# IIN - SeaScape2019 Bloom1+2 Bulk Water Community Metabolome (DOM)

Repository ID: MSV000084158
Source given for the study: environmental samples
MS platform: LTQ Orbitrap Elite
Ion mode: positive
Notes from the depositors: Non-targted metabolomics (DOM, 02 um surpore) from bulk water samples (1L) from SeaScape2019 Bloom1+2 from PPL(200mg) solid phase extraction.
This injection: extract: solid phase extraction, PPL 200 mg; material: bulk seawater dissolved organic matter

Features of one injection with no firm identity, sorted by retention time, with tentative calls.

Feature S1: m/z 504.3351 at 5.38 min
strong (>30%): 89.059 [C4H9O2+] 133.085 [C6H13O3+]
medium (5-30%): 87.044 [C4H7O2+] 107.070 [C4H11O3+] 177.112 [C8H17O4+]
What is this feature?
[M+NH4]+ of C22H46O11; best candidate, uncertain: CCOCCOCCOCCOCCOCCOCCOCCOCCOCCOCCO. Likely class: Organooxygen compounds. Confidence 0.64.
Chance of each structure for C22H46O11 [M+NH4]+: CCOCCOCCOCCOCCOCCOCCOCCOCCOCCOCCO, p=64% | OCCOCCOCCOCCOCCCCOCCOCCOCCOCCOCCO, p=3% | other, p=33%

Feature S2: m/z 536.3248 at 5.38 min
strong (>30%): 87.044 [C4H7O2+] 89.059 [C4H9O2+] 133.086 [C6H13O3+]
medium (5-30%): 113.059 [C6H9O2+] 131.070 [C6H11O3+] 157.086 [C8H13O3+] 177.112 [C8H17O4+]
weak (<5%): 117.091 [C6H13O2+] 175.096 [C8H15O4+]
Best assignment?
Ion C22H50NO13+, likely [M+NH4]+ of C22H46O13; structure open. Likely class: Organooxygen compounds. Confidence 0.84.

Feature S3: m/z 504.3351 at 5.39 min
strong (>30%): 89.059 [C4H9O2+] 133.086 [C6H13O3+]
medium (5-30%): 87.044 [C4H7O2+] 107.070 [C4H11O3+] 177.112 [C8H17O4+]
weak (<5%): 459.280 [C20H43O11+ (loss of C2H7N)]
What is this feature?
[M+NH4]+ of C22H46O11; best candidate, uncertain: CCOCCOCCOCCOCCOCCOCCOCCOCCOCCOCCO. Likely class: Organooxygen compounds. Confidence 0.64.
Chance of each structure for C22H46O11 [M+NH4]+: CCOCCOCCOCCOCCOCCOCCOCCOCCOCCOCCO, p=64% | OCCOCCOCCOCCOCCCCOCCOCCOCCOCCOCCO, p=3% | other, p=33%

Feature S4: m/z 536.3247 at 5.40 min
strong (>30%): 87.044 [C4H7O2+] 89.059 [C4H9O2+] 133.085 [C6H13O3+]
medium (5-30%): 113.059 [C6H9O2+] 131.070 [C6H11O3+] 157.086 [C8H13O3+] 177.112 [C8H17O4+]
weak (<5%): 117.090 [C6H13O2+] 175.096 [C8H15O4+]
What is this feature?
Ion C22H50NO13+, likely [M+NH4]+ of C22H46O13; structure open. Likely class: Organooxygen compounds. Confidence 0.84.

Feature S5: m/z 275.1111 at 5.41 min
strong (>30%): 159.065 [C7H11O4+]
medium (5-30%): 57.033 [C3H5O+] 117.054 [C5H9O3+] 204.137 229.119 230.116 257.129
weak (<5%): 122.059 242.104
Which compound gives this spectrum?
Best ion formula, uncertain: C12H19O7+. Confidence 0.61.
Chance of each structure for C12H18O7 [M+H]+: 2,3-diacetyloxypropyl 4-oxopentanoate, CC(=O)CCC(=O)OCC(COC(C)=O)OC(C)=O, p=20% | CC(=O)CCC(=O)OC(COC(C)=O)COC(C)=O (in silico), p=9% | other, p=71%

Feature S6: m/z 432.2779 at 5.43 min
strong (>30%): 89.059 [C4H9O2+] 133.085 [C6H13O3+]
medium (5-30%): 87.044 [C4H7O2+] 107.070 [C4H11O3+] 117.054 [C5H9O3+] 131.070 [C6H11O3+] 177.111 [C8H17O4+] 414.155 432.277 [C18H42NO10+ (precursor)]
weak (<5%): 415.252 [C18H39O10+ (loss of NH3)]
Best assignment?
Likely Nonaethylene glycol, OCCOCCOCCOCCOCCOCCOCCOCCOCCO (C18H38O10, [M+NH4]+). Confidence 0.85.
Chance of each structure for C18H38O10 [M+NH4]+: Nonaethylene glycol, OCCOCCOCCOCCOCCOCCOCCOCCOCCO, p=85% | other, p=15%

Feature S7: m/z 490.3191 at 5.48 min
strong (>30%): 89.059 [C4H9O2+] 103.039 [C4H7O3+] 133.086 [C6H13O3+]
medium (5-30%): 87.044 [C4H7O2+] 107.070 [C4H11O3+] 131.070 [C6H11O3+] 147.065 [C6H11O4+] 175.096 [C8H15O4+] 177.112 [C8H17O4+]
Identity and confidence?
[M+NH4]+ of C21H44O11; best candidate, uncertain: COCCOCCOCCOCCOCCOCCOCCOCCOCCOCCO. Confidence 0.53.
Chance of each structure for C21H44O11 [M+NH4]+: COCCOCCOCCOCCOCCOCCOCCOCCOCCOCCO, p=53% | other, p=47%

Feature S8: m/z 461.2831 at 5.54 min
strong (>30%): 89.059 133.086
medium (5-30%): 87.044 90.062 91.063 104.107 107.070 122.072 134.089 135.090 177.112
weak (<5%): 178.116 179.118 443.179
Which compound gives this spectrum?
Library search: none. Ranked ion formulas (unconfirmed): C22H41N2O8+ (score 0.31, explains 53%). Fragments with one fitting formula: 133.086 C6H13O3+, 107.070 C4H11O3+, 104.107 C5H14NO+, 89.059 C4H9O2+, 87.044 C4H7O2+. Often a marker: 133.086 (polyethylene glycol unit), 89.059 (polyethylene glycol unit); isomers are possible.

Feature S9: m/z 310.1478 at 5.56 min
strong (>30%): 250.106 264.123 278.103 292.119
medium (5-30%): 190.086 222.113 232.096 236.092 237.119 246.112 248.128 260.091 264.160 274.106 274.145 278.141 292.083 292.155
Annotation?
The ion is C12H24NO8+. A better scan would help confirm this.

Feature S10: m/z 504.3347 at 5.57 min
strong (>30%): 89.059 [C4H9O2+] 133.085 [C6H13O3+]
medium (5-30%): 87.044 [C4H7O2+] 107.070 [C4H11O3+] 177.112 [C8H17O4+]
What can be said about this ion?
[M+NH4]+ of C22H46O11; best candidate, uncertain: CCOCCOCCOCCOCCOCCOCCOCCOCCOCCOCCO. Confidence 0.64.
Chance of each structure for C22H46O11 [M+NH4]+: CCOCCOCCOCCOCCOCCOCCOCCOCCOCCOCCO, p=64% | OCCOCCOCCOCCOCCCCOCCOCCOCCOCCOCCO, p=3% | other, p=33%

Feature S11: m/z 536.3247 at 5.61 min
strong (>30%): 87.044 [C4H7O2+] 89.059 [C4H9O2+] 133.085 [C6H13O3+]
medium (5-30%): 113.059 [C6H9O2+] 131.070 [C6H11O3+] 157.085 [C8H13O3+] 175.096 [C8H15O4+] 177.111 [C8H17O4+]
weak (<5%): 117.090 [C6H13O2+]
Annotation?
Ion C22H50NO13+, likely [M+NH4]+ of C22H46O13; structure open. Confidence 0.84.

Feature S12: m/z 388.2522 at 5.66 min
strong (>30%): 87.044 [C4H7O2+] 131.070 [C6H11O3+]
medium (5-30%): 89.059 [C4H9O2+] 113.059 [C6H9O2+] 133.086 [C6H13O3+] 175.096 [C8H15O4+] 219.122 388.251 [C16H38NO9+ (precursor)]
What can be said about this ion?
[M+NH4]+ of C16H34O9; best candidate, uncertain: Octaethylene glycol, OCCOCCOCCOCCOCCOCCOCCOCCO. Confidence 0.66.
Chance of each structure for C16H34O9 [M+NH4]+: Octaethylene glycol, OCCOCCOCCOCCOCCOCCOCCOCCO, p=66% | other, p=34%

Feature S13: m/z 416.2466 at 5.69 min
strong (>30%): 89.059 [C4H9O2+] 117.054 [C5H9O3+] 133.086 [C6H13O3+]
medium (5-30%): 161.081 [C7H13O4+] 177.112 [C8H17O4+]
weak (<5%): 73.028 [C3H5O2+] 87.044 [C4H7O2+] 416.245 [C17H38NO10+ (precursor)]
What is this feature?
[M+NH4]+ of C17H34O10; a weak lead is COC(=O)COCCOCCOCCOCCOCCOCCOCCO or something close to it. Confidence 0.52.
Chance of each structure for C17H34O10 [M+NH4]+: COC(=O)COCCOCCOCCOCCOCCOCCOCCO, p=38% | other, p=62%

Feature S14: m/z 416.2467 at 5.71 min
strong (>30%): 89.059 [C4H9O2+] 117.054 [C5H9O3+] 133.085 [C6H13O3+]
medium (5-30%): 73.028 [C3H5O2+] 87.044 [C4H7O2+] 161.080 [C7H13O4+] 177.111 [C8H17O4+] 416.246 [C17H38NO10+ (precursor)]
What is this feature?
[M+NH4]+ of C17H34O10; a weak lead is COC(=O)COCCOCCOCCOCCOCCOCCOCCO or something close to it. Confidence 0.52.
Chance of each structure for C17H34O10 [M+NH4]+: COC(=O)COCCOCCOCCOCCOCCOCCOCCO, p=38% | other, p=62%

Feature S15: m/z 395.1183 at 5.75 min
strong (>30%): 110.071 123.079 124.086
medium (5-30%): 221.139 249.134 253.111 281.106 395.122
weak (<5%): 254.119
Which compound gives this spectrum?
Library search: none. Ranked ion formulas (unconfirmed): C17H23N4O3S2+ (score 0.50, explains 93%). The first would be C17H22N4O3S2 as [M+H]+. Under C17H23N4O3S2+: fragments: 281.106 C12H17N4O2S+, 253.111 C11H17N4OS+, 249.134 C12H17N4O2+, 124.086 C6H10N3+, 110.071 C5H8N3+.

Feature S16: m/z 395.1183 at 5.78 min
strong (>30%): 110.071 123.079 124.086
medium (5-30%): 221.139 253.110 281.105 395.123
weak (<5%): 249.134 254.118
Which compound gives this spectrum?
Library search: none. Ranked ion formulas (unconfirmed): C17H23N4O3S2+ (score 0.45, explains 95%). Fragments with one fitting formula: 124.086 C6H10N3+, 110.071 C5H8N3+. Often a marker: 110.071 (histidine immonium); isomers are possible.

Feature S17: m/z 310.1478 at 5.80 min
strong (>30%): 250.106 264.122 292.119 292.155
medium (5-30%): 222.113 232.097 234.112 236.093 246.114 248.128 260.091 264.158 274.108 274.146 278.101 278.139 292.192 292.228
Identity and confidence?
The ion is C12H24NO8+. A better scan would help confirm this.

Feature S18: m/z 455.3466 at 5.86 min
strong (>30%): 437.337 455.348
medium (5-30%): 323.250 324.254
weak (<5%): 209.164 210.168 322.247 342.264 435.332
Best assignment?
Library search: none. Ranked ion formulas (unconfirmed): C25H47N2O5+ (score 0.56, explains 56%). The first would be C25H46N2O5 as [M+H]+. Under C25H47N2O5+: peaks explained: 437.337 C25H45N2O4+, 342.264 C19H36NO4+, 209.164 C12H21N2O+. Mass differences fit H2O to 437.337.

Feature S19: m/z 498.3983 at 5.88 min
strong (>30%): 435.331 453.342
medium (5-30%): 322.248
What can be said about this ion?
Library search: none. No confident formula. Mass differences fit C2H7N to 453.342.

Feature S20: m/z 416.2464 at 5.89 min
strong (>30%): 117.054 [C5H9O3+]
medium (5-30%): 89.059 [C4H9O2+] 133.085 [C6H13O3+] 161.080 [C7H13O4+] 177.112 [C8H17O4+]
Identity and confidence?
Likely COC(=O)COCCOCCOCCOCCOCCOCCOCCO (C17H34O10, [M+NH4]+). Confidence 0.70.
Chance of each structure for C17H34O10 [M+NH4]+: COC(=O)COCCOCCOCCOCCOCCOCCOCCO, p=70% | O=C(O)CCOCCOCCOCCOCCOCCOCCOCCO, p=4% | other, p=26%

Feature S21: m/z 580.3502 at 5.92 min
strong (>30%): 87.043 [C4H7O2+] 89.059 [C4H9O2+] 133.085 [C6H13O3+]
medium (5-30%): 113.059 [C6H9O2+] 131.070 [C6H11O3+] 157.085 [C8H13O3+] 177.111 [C8H17O4+]
weak (<5%): 117.090 [C6H13O2+] 175.096 [C8H15O4+]
Best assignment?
Best ion formula, uncertain: C24H54NO14+. Confidence 0.66.
Chance of each structure for C24H50O14 [M+NH4]+: OCCOCCOCCOCCOCCOCCOCCOCCOCCOCCOCCOCCOO, p=20% | OCCOCCOCCOCCOCCOCCOOCCOCCOCCOCCOCCOCCO, p=4% | other, p=76%

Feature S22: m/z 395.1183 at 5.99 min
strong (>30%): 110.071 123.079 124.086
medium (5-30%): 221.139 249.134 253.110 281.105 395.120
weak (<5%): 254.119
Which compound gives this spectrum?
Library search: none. Ranked ion formulas (unconfirmed): C17H23N4O3S2+ (score 0.60, explains 100%). The first would be C17H22N4O3S2 as [M+H]+. Under C17H23N4O3S2+: main product ions: 281.105 C12H17N4O2S+, 253.110 C11H17N4OS+, 249.134 C12H17N4O2+, 124.086 C6H10N3+, 110.071 C5H8N3+.

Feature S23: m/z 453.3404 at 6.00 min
strong (>30%): 322.248 [C18H32N3O2+] 435.331 [C24H43N4O3+ (loss of H2O)] 453.342 [C24H45N4O4+ (precursor)]
medium (5-30%): 209.164 [C12H21N2O+] 228.159 [C12H22NO3+] 340.258 [C18H34N3O3+]
What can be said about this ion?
[M+H]+ of C24H44N4O4; best candidate, uncertain: O=C1CCCCCNC(=O)CCCCCNC(=O)CCCCCNC(=O)CCCCCN1. Confidence 0.64.
Chance of each structure for C24H44N4O4 [M+H]+: O=C1CCCCCNC(=O)CCCCCNC(=O)CCCCCNC(=O)CCCCCN1, p=64% | other, p=36%

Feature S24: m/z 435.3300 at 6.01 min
strong (>30%): 322.248 [C18H32N3O2+] 435.332 [C24H43N4O3+ (precursor)]
medium (5-30%): 114.091 [C6H12NO+] 209.164 [C12H21N2O+] 226.191 [C12H24N3O+] 323.252 339.275 [C18H35N4O2+ (loss of C6H8O)]
weak (<5%): 208.180 [C12H22N3+] 210.149 210.168 321.264 [C18H33N4O+]
Best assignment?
Best ion formula, uncertain: C24H43N4O3+. Confidence 0.57.

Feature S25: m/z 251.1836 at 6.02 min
strong (>30%): 59.049 [C3H7O+] 117.090 [C6H13O2+]
medium (5-30%): 57.033 [C3H5O+] 149.023 175.132 [C9H19O3+ (loss of C3H8O2)] 193.049 233.114 251.183 [C12H27O5+ (precursor)]
Which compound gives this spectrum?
[M+H]+ of C12H26O5; best candidate, uncertain: Tetrapropylene glycol, CC(O)COC(C)COC(C)COC(C)CO. Likely class: Organooxygen compounds. Confidence 0.53.
Chance of each structure for C12H26O5 [M+H]+: Tetrapropylene glycol, CC(O)COC(C)COC(C)COC(C)CO, p=53% | CC(O)COCC(C)OC(C)COCC(C)O, p=7% | 1-[2-[2-(2-hydroxypropoxy)propoxy]propoxy]propan-2-ol, CC(O)COCC(C)OCC(C)OCC(C)O, p=6% | 3-[3-[3-(3-hydroxypropoxy)propoxy]propoxy]propan-1-ol, OCCCOCCCOCCCOCCCO, p=4% | other, p=30%
